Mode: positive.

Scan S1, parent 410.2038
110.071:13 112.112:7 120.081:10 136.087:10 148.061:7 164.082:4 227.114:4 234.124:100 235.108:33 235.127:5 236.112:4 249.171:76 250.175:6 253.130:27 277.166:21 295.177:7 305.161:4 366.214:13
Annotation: Losses from the precursor: CO2 to 366.214. Fragments with one fitting formula: 148.061 C5H10NO4+, 136.087 C7H10N3+, 120.081 C8H10N+, 112.112 C7H14N+, 110.071 C5H8N3+. Formula candidates: C18H28N5O6+ (97% of fragment height). Observed at 76 s.

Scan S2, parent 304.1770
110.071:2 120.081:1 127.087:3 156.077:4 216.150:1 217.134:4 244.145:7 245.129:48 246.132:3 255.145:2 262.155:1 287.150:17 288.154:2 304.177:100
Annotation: Tentatively N=C(N)NCCCC1NC(=O)C(Cc2ccccc2)NC1=O or a related isomer (C15H21N5O2, [M+H]+). Class: Carboxylic acids and derivatives. Confidence 0.65. Observed at 79 s.
Candidates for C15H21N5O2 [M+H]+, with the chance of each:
  N=C(N)NCCCC1NC(=O)C(Cc2ccccc2)NC1=O 0.65
  not listed 0.35
Peak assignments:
  127.087: C6H11N2O+ (loss of C9H11N3O)
  156.077: C6H10N3O2+ (loss of C9H12N2)
  217.134: C13H17N2O+ (loss of C2H5N3O)
  244.145: C14H18N3O+ (loss of CH4N2O)
  245.129: C14H17N2O2+ (loss of CH5N3)
  287.150: C15H19N4O2+ (loss of NH3)
  304.177: precursor

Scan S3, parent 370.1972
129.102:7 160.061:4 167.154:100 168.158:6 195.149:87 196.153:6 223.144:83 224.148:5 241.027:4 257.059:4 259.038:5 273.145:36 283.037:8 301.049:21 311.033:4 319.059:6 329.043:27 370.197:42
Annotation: Likely formula C17H27N3O6 ([M+H]+, ion C17H28N3O6+). Confidence 0.88. Observed at 85 s.
Peak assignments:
  129.102: C6H13N2O+
  160.061: C6H10NO4+
  167.154: C10H19N2+
  195.149: C11H19N2O+ (loss of C6H9NO5)
  223.144: C12H19N2O2+ (loss of C5H9NO4)
  273.145: C12H21N2O5+ (loss of C5H7NO)
  370.197: precursor

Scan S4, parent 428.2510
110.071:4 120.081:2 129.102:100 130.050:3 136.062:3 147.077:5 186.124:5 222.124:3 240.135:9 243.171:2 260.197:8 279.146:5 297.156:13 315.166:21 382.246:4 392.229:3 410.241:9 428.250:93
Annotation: Likely formula C19H33N5O6 ([M+H]+, ion C19H34N5O6+). Confidence 0.85. Observed at 85 s.
Peak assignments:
  129.102: C6H13N2O+
  147.077: C5H11N2O3+
  186.124: C8H16N3O2+
  240.135: C11H18N3O3+ (loss of C8H16N2O3)
  260.197: C12H26N3O3+ (loss of C7H8N2O3)
  279.146: C13H19N4O3+ (loss of C6H15NO3)
  297.156: C13H21N4O4+ (loss of C6H13NO2)
  315.166: C13H23N4O5+ (loss of C6H11NO)
  382.246: C18H32N5O4+ (loss of CH2O2)
  410.241: C19H32N5O5+ (loss of H2O)
  428.250: precursor

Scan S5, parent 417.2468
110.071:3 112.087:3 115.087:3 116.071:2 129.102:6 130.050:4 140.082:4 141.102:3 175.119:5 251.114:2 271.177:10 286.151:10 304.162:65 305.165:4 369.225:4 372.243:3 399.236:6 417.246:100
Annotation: Best ion formula, uncertain: C17H33N6O6+. Confidence 0.76. Observed at 87 s.
Peak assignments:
  110.071: C5H8N3+
  112.087: C5H10N3+
  115.087: C5H11N2O+
  129.102: C6H13N2O+
  130.050: C5H8NO3+
  140.082: C6H10N3O+
  141.102: C7H13N2O+
  175.119: C6H15N4O2+
  271.177: C12H23N4O3+ (loss of C5H10N2O3)
  286.151: C11H20N5O4+ (loss of C6H13NO2)
  304.162: C11H22N5O5+ (loss of C6H11NO)
  369.225: C16H29N6O4+ (loss of CH4O2)
  399.236: C17H31N6O5+ (loss of H2O)
  417.246: precursor

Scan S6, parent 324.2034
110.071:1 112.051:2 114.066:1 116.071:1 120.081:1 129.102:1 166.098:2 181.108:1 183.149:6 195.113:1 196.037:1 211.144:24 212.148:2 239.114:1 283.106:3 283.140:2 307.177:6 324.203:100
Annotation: Losses from the precursor: NH3 to 307.177. Formula candidates: C15H26N5O3+ (82% of fragment height). The first would be C15H25N5O3 as [M+H]+. Under C15H26N5O3+: fragments: 307.177 C15H23N4O3+, 239.114 C10H15N4O3+, 211.144 C11H19N2O2+, 195.113 C10H15N2O2+, 183.149 C10H19N2O+, 166.098 C8H12N3O+, 129.102 C6H13N2O+, 120.081 C8H10N+, 114.066 C4H8N3O+, 112.051 C4H6N3O+, 110.071 C5H8N3+. Observed at 87 s.

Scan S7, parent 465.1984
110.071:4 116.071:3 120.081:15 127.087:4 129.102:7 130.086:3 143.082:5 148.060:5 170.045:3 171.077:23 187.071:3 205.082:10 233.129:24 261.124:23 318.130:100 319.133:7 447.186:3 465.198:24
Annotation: Formula candidates: C21H29N4O8+ (95% of fragment height). The first would be C21H28N4O8 as [M+H]+. Under C21H29N4O8+: peaks explained: 318.130 C12H20N3O7+, 261.124 C14H17N2O3+, 233.129 C13H17N2O2+, 205.082 C7H13N2O5+, 171.077 C7H11N2O3+, 148.060 C5H10NO4+, 143.082 C6H11N2O2+, 129.102 C6H13N2O+, 120.081 C8H10N+, 110.071 C5H8N3+. Observed at 88 s.

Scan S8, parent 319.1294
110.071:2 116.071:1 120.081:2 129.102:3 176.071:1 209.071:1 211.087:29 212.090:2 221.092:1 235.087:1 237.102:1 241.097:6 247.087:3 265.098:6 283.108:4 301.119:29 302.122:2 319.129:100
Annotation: Best ion formula, uncertain: C16H19N2O5+. Confidence 0.65. Observed at 90 s.
Peak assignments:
  116.071: C5H10NO2+
  120.081: C8H10N+ (loss of C8H9NO5)
  129.102: C6H13N2O+ (loss of C10H6O4)
  176.071: C10H10NO2+ (loss of C6H9NO3)
  209.071: C13H9N2O+ (loss of C3H10O4)
  211.087: C13H11N2O+ (loss of C3H8O4)
  235.087: C15H11N2O+ (loss of CH8O4)
  241.097: C14H13N2O2+ (loss of C2H6O3)
  247.087: C16H11N2O+ (loss of H8O4)
  265.098: C16H13N2O2+ (loss of 3 H2O)
  283.108: C16H15N2O3+ (loss of 2 H2O)
  301.119: C16H17N2O4+ (loss of H2O)
  319.129: precursor

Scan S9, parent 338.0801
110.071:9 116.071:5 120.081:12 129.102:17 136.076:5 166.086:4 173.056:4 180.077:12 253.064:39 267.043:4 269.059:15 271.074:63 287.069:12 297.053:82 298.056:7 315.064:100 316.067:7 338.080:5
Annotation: Fragments with one fitting formula: 136.076 C8H10NO+, 129.102 C6H13N2O+, 120.081 C8H10N+, 116.071 C5H10NO2+, 110.071 C5H8N3+. Observed at 96 s.

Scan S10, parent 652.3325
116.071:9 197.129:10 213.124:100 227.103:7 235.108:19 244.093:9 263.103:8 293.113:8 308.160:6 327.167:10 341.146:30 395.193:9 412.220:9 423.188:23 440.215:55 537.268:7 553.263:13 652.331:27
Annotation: Likely formula C29H45N7O10 ([M+H]+, ion C29H46N7O10+). Confidence 0.90. Observed at 97 s.
Peak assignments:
  116.071: C5H10NO2+
  197.129: C10H17N2O2+
  213.124: C10H17N2O3+
  227.103: C10H15N2O4+
  235.108: C12H15N2O3+
  244.093: C9H14N3O5+
  263.103: C13H15N2O4+
  293.113: C14H17N2O5+
  308.160: C15H22N3O4+
  327.167: C14H23N4O5+
  341.146: C14H21N4O6+
  395.193: C18H27N4O6+
  412.220: C18H30N5O6+
  423.188: C19H27N4O7+
  440.215: C19H30N5O7+
  553.263: C24H37N6O9+ (loss of C5H9NO)
  652.331: precursor

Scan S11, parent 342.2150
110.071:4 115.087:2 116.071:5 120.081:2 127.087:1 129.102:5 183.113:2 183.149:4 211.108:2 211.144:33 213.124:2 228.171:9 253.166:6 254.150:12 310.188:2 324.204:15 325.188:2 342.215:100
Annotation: Best ion formula, uncertain: C15H28N5O4+. Confidence 0.73. Observed at 98 s.
Peak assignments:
  110.071: C5H8N3+
  115.087: C5H11N2O+
  116.071: C5H10NO2+
  120.081: C8H10N+
  127.087: C6H11N2O+
  129.102: C6H13N2O+
  183.113: C9H15N2O2+ (loss of C6H13N3O2)
  183.149: C10H19N2O+ (loss of C5H9N3O3)
  211.108: C10H15N2O3+ (loss of C5H13N3O)
  211.144: C11H19N2O2+ (loss of C4H9N3O2)
  213.124: C10H17N2O3+ (loss of C5H11N3O)
  228.171: C11H22N3O2+ (loss of C4H6N2O2)
  253.166: C12H21N4O2+ (loss of C3H7NO2)
  254.150: C12H20N3O3+ (loss of C3H8N2O)
  310.188: C14H24N5O3+ (loss of CH4O)
  324.204: C15H26N5O3+ (loss of H2O)
  325.188: C15H25N4O4+ (loss of NH3)
  342.215: precursor

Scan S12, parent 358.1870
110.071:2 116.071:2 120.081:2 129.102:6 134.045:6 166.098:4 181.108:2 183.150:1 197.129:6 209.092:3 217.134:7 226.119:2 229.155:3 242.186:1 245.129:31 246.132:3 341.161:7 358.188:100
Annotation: Best ion formula, uncertain: C18H24N5O3+. A better scan would help confirm this. Confidence 0.70. Observed at 99 s.
Peak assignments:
  110.071: C5H8N3+
  116.071: C5H10NO2+
  120.081: C8H10N+
  129.102: C6H13N2O+
  166.098: C8H12N3O+ (loss of C10H12N2O2)
  181.108: C8H13N4O+ (loss of C10H11NO2)
  183.150: C10H19N2O+ (loss of C8H5N3O2)
  197.129: C10H17N2O2+ (loss of C8H7N3O)
  209.092: C10H13N2O3+ (loss of C8H11N3)
  217.134: C13H17N2O+ (loss of C5H7N3O2)
  226.119: C10H16N3O3+ (loss of C8H8N2)
  245.129: C14H17N2O2+ (loss of C4H7N3O)
  341.161: C18H21N4O3+ (loss of NH3)
  358.188: precursor

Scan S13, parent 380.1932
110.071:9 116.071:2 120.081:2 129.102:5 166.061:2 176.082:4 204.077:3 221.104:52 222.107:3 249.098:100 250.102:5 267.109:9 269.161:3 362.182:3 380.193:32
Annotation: Likely formula C17H25N5O5 ([M+H]+, ion C17H26N5O5+). Class: Polypeptides. Confidence 0.87. Observed at 100 s.
Peak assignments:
  110.071: C5H8N3+
  129.102: C6H13N2O+
  176.082: C9H10N3O+
  221.104: C10H13N4O2+ (loss of C7H13NO3)
  249.098: C11H13N4O3+ (loss of C6H13NO2)
  267.109: C11H15N4O4+ (loss of C6H11NO)
  380.193: precursor

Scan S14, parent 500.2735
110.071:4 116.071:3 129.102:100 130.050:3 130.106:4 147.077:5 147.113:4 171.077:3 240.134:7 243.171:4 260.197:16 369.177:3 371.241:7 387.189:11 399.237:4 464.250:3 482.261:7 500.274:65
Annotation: Best ion formula, uncertain: C22H38N5O8+. Confidence 0.53. Observed at 103 s.
Peak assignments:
  110.071: C5H8N3+
  129.102: C6H13N2O+
  147.077: C5H11N2O3+
  147.113: C6H15N2O2+
  240.134: C11H18N3O3+
  243.171: C12H23N2O3+
  260.197: C12H26N3O3+
  387.189: C16H27N4O7+ (loss of C6H11NO)
  482.261: C22H36N5O7+ (loss of H2O)
  500.274: precursor

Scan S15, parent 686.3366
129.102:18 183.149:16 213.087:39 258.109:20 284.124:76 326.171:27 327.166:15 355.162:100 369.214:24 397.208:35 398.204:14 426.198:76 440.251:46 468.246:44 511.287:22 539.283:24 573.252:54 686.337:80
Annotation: Fragments with one fitting formula: 129.102 C6H13N2O+. Observed at 104 s.

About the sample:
Organism: Variovorax sp. YR750
Mass spectrometer: Q Exactive
Extract: methanol-water (1:1)
Material: culture supernatant
Medium: R2A
Method: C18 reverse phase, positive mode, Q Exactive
Strain: Variovorax sp. YR750
Data set: Populus trees 153 microbial isolates
